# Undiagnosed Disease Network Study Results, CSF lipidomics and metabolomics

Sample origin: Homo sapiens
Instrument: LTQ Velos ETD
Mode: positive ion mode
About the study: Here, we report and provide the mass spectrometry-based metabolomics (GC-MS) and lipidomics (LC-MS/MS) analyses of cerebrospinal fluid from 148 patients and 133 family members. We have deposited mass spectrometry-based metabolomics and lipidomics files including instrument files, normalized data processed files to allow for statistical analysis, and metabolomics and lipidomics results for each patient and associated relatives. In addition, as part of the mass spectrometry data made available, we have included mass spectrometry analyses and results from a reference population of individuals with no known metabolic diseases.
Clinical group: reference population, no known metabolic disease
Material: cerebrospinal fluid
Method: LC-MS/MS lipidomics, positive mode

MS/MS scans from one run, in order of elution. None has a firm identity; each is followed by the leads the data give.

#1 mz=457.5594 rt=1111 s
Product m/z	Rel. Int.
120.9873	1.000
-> Reads as inorganic or metal-containing ion.

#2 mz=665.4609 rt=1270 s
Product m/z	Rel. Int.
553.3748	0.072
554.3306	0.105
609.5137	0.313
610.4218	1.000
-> Tentative composition C42H64O4P+. What was isolated is the M+2 isotope of that ion.

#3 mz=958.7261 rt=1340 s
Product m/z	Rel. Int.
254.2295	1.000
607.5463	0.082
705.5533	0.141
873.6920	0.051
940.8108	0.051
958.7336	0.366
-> Tentative composition C57H101NO8P+. This scan alone may not settle the call. Much of the strong signal is not assigned to this ion.

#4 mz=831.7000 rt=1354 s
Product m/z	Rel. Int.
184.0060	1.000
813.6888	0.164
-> Tentative composition C47H96N2O7P+. This scan alone may not settle the call.

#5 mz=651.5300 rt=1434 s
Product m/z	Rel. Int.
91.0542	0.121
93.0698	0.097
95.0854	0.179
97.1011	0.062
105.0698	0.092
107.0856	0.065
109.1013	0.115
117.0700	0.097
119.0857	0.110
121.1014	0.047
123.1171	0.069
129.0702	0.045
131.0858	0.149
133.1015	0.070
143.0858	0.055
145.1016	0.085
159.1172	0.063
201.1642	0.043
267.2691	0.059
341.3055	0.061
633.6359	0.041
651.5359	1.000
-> By mass alone: 159.1172 C12H15+, 145.1016 C11H13+, 143.0858 C11H11+, 133.1015 C10H13+, 131.0858 C10H11+, 129.0702 C10H9+, 123.1171 C9H15+, 121.1014 C9H13+, 119.0857 C9H11+, 117.0700 C9H9+, 109.1013 C8H13+, 107.0856 C8H11+, 105.0698 C8H9+, 97.1011 C7H13+, 95.0854 C7H11+, 93.0698 C7H9+, 91.0542 C7H7+. Candidate ion formulas, none certain: C38H71N2O6+ 0.27.

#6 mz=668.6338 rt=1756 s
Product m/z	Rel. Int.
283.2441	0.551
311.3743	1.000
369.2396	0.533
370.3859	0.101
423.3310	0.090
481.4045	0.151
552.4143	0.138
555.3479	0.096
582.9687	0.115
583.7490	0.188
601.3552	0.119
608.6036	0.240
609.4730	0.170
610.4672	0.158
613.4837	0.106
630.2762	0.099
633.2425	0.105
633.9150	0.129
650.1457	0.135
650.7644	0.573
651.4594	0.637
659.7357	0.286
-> Tentative composition C45H82NO2+. This scan alone may not settle the call.

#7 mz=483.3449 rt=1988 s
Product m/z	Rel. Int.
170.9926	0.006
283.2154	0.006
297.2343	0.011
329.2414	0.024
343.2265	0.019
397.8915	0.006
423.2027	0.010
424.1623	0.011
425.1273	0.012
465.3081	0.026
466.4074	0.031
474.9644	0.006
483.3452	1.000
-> Tentative composition C29H48NaO4+. Another ion of the same compound would help confirm this.
